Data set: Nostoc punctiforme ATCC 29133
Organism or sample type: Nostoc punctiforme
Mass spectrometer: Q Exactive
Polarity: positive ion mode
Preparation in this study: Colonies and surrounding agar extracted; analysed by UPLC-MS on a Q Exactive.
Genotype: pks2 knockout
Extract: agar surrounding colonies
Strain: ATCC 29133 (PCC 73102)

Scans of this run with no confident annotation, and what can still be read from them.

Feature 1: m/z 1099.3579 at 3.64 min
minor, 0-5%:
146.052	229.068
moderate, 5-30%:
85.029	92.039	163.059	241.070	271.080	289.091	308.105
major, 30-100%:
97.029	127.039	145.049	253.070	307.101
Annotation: By mass alone: 97.029 C5H5O2+, 85.029 C4H5O2+.

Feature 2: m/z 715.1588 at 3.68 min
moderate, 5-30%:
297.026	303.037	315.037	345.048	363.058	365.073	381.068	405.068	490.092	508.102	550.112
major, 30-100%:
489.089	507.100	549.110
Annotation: No annotation.

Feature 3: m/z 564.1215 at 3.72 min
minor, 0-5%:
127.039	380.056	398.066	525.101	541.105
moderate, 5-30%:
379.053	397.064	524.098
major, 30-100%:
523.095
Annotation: No annotation.

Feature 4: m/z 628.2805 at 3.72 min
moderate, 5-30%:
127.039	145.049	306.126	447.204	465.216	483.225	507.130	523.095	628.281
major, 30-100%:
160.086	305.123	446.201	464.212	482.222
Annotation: By mass alone: 160.086 C9H10N3+.

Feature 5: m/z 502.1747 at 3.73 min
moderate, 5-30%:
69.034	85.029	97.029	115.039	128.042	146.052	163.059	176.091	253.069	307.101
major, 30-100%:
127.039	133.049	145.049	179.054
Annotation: By mass alone: 127.039 C6H7O3+, 115.039 C5H7O3+, 97.029 C5H5O2+, 85.029 C4H5O2+, 69.034 C4H5O+.

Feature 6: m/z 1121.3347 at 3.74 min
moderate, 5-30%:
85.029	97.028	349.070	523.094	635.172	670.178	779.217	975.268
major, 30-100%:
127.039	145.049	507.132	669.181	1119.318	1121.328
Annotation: By mass alone: 97.028 C5H5O2+, 85.029 C4H5O2+.

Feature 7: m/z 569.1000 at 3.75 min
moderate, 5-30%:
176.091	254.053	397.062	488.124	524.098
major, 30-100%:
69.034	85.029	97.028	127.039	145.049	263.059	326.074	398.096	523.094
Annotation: By mass alone: 97.028 C5H5O2+, 85.029 C4H5O2+, 69.034 C4H5O+.

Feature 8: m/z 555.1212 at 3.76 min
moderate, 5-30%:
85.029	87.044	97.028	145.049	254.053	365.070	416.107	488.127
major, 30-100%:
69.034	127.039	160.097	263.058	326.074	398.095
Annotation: By mass alone: 160.097 C7H14NO3+, 127.039 C6H7O3+, 97.028 C5H5O2+, 87.044 C4H7O2+, 85.029 C4H5O2+, 69.034 C4H5O+.

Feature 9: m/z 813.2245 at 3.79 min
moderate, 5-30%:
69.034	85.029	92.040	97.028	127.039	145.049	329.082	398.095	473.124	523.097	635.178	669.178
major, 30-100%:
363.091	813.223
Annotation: By mass alone: 127.039 C6H7O3+, 97.028 C5H5O2+, 85.029 C4H5O2+, 69.034 C4H5O+.

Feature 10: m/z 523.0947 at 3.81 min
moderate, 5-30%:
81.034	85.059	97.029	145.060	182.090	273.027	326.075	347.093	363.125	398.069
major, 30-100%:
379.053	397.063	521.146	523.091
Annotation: By mass alone: 145.060 C5H9N2O3+, 97.029 C5H5O2+, 81.034 C5H5O+.

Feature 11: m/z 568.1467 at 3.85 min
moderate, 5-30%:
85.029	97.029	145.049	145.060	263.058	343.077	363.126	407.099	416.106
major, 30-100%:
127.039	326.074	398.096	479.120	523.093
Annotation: By mass alone: 145.060 C5H9N2O3+, 97.029 C5H5O2+, 85.029 C4H5O2+.

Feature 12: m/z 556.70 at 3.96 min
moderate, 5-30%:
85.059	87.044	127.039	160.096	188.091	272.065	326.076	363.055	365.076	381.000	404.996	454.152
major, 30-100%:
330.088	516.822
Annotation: By mass alone: 127.039 C6H7O3+, 87.044 C4H7O2+.

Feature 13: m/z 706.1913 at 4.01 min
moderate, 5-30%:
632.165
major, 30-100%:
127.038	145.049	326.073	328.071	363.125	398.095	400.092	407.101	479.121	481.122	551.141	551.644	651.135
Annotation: Unknown.

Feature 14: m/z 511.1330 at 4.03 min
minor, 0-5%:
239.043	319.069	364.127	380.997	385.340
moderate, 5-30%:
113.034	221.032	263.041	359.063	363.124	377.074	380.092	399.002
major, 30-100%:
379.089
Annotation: By mass alone: 113.034 C4H5N2O2+.

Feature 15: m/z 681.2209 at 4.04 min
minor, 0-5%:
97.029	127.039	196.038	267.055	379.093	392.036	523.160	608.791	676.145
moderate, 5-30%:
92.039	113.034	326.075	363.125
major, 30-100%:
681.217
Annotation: By mass alone: 127.039 C6H7O3+, 113.034 C4H5N2O2+, 97.029 C5H5O2+.

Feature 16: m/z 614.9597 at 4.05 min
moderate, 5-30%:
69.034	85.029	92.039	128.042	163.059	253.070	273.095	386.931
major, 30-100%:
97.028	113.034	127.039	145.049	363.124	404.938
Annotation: By mass alone: 113.034 C4H5N2O2+, 97.028 C5H5O2+, 85.029 C4H5O2+, 69.034 C4H5O+.

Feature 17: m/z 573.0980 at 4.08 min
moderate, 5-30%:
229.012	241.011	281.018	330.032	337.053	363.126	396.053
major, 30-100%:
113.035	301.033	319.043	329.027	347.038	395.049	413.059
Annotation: By mass alone: 113.035 C4H5N2O2+.

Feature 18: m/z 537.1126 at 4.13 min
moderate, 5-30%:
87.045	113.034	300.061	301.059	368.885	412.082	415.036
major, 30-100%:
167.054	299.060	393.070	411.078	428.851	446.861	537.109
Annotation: By mass alone: 113.034 C4H5N2O2+, 87.045 C4H7O2+.

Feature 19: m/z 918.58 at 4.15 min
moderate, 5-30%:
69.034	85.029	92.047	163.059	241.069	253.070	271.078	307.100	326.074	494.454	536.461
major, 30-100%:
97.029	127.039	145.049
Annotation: By mass alone: 97.029 C5H5O2+, 85.029 C4H5O2+, 69.034 C4H5O+.

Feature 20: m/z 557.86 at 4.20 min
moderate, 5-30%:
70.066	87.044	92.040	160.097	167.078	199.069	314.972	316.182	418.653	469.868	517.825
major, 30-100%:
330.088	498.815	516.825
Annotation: By mass alone: 160.097 C7H14NO3+, 87.044 C4H7O2+, 70.066 C4H8N+.

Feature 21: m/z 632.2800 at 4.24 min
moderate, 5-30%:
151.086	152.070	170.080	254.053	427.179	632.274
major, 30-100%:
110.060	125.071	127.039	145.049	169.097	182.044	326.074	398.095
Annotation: By mass alone: 127.039 C6H7O3+, 125.071 C6H9N2O+, 110.060 C6H8NO+.

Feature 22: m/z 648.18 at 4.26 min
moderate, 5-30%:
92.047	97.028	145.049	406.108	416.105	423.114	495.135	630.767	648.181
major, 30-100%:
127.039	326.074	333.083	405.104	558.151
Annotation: By mass alone: 127.039 C6H7O3+, 97.028 C5H5O2+.

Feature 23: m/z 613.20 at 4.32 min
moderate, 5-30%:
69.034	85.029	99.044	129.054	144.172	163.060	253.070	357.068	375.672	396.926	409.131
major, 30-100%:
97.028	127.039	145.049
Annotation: By mass alone: 129.054 C6H9O3+, 99.044 C5H7O2+, 97.028 C5H5O2+, 85.029 C4H5O2+, 69.034 C4H5O+.

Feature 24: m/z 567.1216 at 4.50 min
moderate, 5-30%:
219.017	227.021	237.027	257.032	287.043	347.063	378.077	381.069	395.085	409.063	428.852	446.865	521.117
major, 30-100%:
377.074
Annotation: Not annotated.

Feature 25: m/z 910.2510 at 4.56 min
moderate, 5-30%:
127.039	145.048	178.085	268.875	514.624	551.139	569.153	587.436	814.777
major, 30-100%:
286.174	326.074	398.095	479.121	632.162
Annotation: By mass alone: 127.039 C6H7O3+.

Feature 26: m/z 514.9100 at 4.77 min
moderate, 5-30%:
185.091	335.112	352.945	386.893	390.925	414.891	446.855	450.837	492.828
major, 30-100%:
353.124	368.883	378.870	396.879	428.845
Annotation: Reads as inorganic or metal-containing ion. Estimated probability 0.65.

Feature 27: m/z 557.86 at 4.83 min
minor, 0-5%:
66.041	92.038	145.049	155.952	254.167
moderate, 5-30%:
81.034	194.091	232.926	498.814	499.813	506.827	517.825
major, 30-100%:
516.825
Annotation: Reads as inorganic or metal-containing ion. Estimated probability 0.80.

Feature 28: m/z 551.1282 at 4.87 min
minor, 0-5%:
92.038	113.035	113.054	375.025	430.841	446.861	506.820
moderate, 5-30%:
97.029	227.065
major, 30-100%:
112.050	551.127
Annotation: By mass alone: 112.050 C4H6N3O+, 97.029 C5H5O2+.

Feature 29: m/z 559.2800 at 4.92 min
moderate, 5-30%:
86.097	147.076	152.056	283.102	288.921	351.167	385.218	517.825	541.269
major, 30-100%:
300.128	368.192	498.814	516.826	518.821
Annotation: By mass alone: 147.076 C5H11N2O3+, 86.097 C5H12N+.
